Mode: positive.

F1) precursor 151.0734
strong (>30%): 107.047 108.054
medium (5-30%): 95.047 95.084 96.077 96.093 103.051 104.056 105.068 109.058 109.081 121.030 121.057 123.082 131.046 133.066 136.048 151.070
Losses from the precursor: CH2O2 to 105.068. Fragments with one fitting formula: 108.054 C5H6N3+, 105.068 C8H9+. No formula scored well. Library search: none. It comes off at 442 s.

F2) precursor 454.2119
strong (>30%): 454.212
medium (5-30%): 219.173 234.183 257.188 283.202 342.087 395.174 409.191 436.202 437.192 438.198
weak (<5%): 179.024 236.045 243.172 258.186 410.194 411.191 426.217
Losses from the precursor: H2O to 436.202, CO to 426.217. Candidate ion formulas, none certain: C26H33NO4P+ (score 0.34, explains 80%). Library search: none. It comes off at 393 s.

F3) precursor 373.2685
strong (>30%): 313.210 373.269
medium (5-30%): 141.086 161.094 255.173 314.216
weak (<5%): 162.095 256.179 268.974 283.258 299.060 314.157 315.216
Candidate ion formulas, none certain: C19H37N2O5+ (score 0.09, explains 37%). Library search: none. It comes off at 463 s.

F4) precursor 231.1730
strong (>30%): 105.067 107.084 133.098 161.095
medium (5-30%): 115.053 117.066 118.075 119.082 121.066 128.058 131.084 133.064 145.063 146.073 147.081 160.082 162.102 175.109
Composition C16H23O+; not identified further. It comes off at 389 s.

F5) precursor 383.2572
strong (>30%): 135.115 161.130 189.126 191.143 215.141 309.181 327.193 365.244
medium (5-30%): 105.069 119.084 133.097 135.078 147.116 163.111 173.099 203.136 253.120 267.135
Best ion formula, uncertain: C25H35O3+. (p = 0.86). It comes off at 445 s.
Structure candidates for C25H34O3 [M+H]+, most likely first: Anhydroophiobolin A, CC(C)=CC1CC(C)C2(CCC3(C)CC4C(C)=CC(=O)C4C(C=O)=CCC32)O1, p=7%; CC(=C1C=CC(=O)O1)C1CCC2C3CC=C4CC(O)CCC4(C)C3CCC12C, p=4%; none of these, p=89%
Assigned peaks: 365.244 C25H33O2+ loss of H2O; 327.193 C21H27O3+ loss of C4H8; 309.181 C21H25O2+ loss of C4H10O; 267.135 C18H19O2+; 253.120 C17H17O2+; 215.141 C15H19O+; 189.126 C13H17O+; 163.111 C11H15O+; 147.116 C11H15+; 119.084 C9H11+; 105.069 C8H9+

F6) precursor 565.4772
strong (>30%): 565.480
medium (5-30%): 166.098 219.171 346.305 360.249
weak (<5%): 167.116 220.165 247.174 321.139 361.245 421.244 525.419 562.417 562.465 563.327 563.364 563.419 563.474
No formula scored well. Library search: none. It comes off at 588 s.

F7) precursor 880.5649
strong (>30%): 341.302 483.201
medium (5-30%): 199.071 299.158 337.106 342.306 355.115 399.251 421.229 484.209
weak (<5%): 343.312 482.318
Best ion formula, uncertain: C48H83NO11P+. (p = 0.56). It comes off at 378 s.
Assigned peaks: 399.251 C25H35O4+; 355.115 C20H19O6+; 341.302 C21H41O3+; 337.106 C20H17O5+; 299.158 C12H28O6P+; 199.071 C6H16O5P+

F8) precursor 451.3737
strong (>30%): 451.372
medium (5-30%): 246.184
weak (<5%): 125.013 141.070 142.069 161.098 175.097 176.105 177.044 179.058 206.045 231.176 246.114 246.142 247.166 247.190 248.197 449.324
Fragments with one fitting formula: 141.070 C11H9+. No formula scored well. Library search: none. It comes off at 548 s.

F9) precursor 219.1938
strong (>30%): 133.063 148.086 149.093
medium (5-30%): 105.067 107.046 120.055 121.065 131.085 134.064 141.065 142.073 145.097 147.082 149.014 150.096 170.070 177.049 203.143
No formula scored well. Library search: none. It comes off at 333 s.

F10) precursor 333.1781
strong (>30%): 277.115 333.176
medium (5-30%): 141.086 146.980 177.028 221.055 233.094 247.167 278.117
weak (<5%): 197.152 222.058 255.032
Best ion formula, uncertain: C14H31NaO5P+. (p = 0.75). It comes off at 362 s.
Assigned peaks: 333.176 precursor; 277.115 C10H23NaO5P+ loss of C4H8; 177.028 C4H11NaO4P+; 146.980 C2H5NaO4P+

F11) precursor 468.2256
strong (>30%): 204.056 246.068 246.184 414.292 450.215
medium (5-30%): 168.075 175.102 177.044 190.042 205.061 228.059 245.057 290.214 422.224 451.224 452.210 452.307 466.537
Losses from the precursor: H2O to 450.215. Fragments with one fitting formula: 168.075 C7H10N3O2+. No formula scored well. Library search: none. It comes off at 524 s.

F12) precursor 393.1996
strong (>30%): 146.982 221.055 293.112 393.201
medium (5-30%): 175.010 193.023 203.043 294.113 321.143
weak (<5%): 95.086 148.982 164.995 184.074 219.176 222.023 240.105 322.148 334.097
Ion C16H35NaO7P+, likely [M+Na]+ of C16H35O7P; structure open. It comes off at 336 s.

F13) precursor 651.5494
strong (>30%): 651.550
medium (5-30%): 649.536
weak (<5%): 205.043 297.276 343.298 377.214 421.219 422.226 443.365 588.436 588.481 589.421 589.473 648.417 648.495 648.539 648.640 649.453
Best ion formula, uncertain: C40H75O6+. A better scan would help confirm this. It comes off at 623 s.

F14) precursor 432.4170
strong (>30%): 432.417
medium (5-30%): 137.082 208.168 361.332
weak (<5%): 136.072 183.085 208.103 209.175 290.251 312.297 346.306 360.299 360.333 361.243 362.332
Best ion formula, uncertain: C29H54NO+. (p = 0.53). It comes off at 549 s.
Assigned peaks: 432.417 precursor; 361.332 C24H43NO+•; 208.168 C13H22NO+; 137.082 C8H11NO+•

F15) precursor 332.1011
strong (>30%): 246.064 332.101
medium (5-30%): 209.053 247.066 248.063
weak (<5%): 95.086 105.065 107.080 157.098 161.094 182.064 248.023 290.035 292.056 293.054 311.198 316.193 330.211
Fragments with one fitting formula: 107.080 C3H11N2O2+, 105.065 C3H9N2O2+. No formula scored well. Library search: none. It comes off at 337 s.

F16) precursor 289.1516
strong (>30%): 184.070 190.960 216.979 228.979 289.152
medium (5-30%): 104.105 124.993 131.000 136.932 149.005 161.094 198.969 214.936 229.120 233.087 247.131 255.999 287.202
No formula scored well. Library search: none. It comes off at 357 s.

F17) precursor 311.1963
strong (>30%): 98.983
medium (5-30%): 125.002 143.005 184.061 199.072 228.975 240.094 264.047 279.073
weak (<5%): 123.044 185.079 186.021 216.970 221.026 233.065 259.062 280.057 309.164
Ion C14H32O5P+, likely [M+H]+ of C14H31O5P; structure open. Class: Organic phosphoric acids and derivatives. (p = 0.76). It comes off at 364 s.
Assigned peaks: 199.072 C6H16O5P+; 123.044 C7H7O2+; 98.983 H4O4P+

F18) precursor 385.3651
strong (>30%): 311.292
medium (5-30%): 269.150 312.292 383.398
Candidate ion formulas, none certain: C24H49O3+ (score 0.20, explains 30%). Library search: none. It comes off at 555 s.

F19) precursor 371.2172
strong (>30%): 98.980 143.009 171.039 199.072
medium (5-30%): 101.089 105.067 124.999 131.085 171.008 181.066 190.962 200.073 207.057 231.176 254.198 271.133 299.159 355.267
Best ion formula, uncertain: C21H32NaO4+. A better scan would help confirm this. Some main peaks are unassigned, so the spectrum may be mixed. It comes off at 335 s.

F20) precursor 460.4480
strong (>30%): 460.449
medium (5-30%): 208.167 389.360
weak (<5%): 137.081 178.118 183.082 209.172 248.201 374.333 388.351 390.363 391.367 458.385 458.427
Best ion formula, uncertain: C31H58NO+. (p = 0.65). It comes off at 579 s.
Assigned peaks: 460.449 precursor; 208.167 C13H22NO+

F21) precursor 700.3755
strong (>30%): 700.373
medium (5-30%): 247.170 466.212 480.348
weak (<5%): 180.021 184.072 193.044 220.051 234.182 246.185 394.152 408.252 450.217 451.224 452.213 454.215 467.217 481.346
No formula scored well. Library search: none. It comes off at 509 s.

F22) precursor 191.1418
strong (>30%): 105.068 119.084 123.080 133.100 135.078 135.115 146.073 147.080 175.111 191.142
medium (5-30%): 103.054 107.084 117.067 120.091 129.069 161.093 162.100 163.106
Ion C13H19O+, likely [M+H]+ of C13H18O; structure open. Some main peaks are unassigned, so the spectrum may be mixed. It comes off at 344 s.

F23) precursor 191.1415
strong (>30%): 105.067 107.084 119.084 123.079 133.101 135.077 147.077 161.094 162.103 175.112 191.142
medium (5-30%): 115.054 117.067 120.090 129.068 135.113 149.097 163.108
Ion C13H19O+, likely [M+H]+ of C13H18O; structure open. Some main peaks are unassigned, so the spectrum may be mixed. It comes off at 442 s.

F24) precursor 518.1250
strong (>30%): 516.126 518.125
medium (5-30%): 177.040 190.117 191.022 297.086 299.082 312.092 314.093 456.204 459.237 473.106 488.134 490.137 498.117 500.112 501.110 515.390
Losses from the precursor: H2O to 500.112, HF to 498.117. No formula scored well. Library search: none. It comes off at 456 s.

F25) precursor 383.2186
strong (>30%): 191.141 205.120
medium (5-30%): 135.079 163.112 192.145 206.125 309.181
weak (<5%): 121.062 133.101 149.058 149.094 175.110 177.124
Best ion formula, uncertain: C24H31O4+. A better scan would help confirm this. (p = 0.55). It comes off at 410 s.
Assigned peaks: 309.181 C21H25O2+ loss of C3H6O2; 205.120 C13H17O2+; 191.141 C13H19O+; 135.079 C9H11O+; 133.101 C10H13+

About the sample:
Source given for the study: animalia
Acquired on: maXis
Preparation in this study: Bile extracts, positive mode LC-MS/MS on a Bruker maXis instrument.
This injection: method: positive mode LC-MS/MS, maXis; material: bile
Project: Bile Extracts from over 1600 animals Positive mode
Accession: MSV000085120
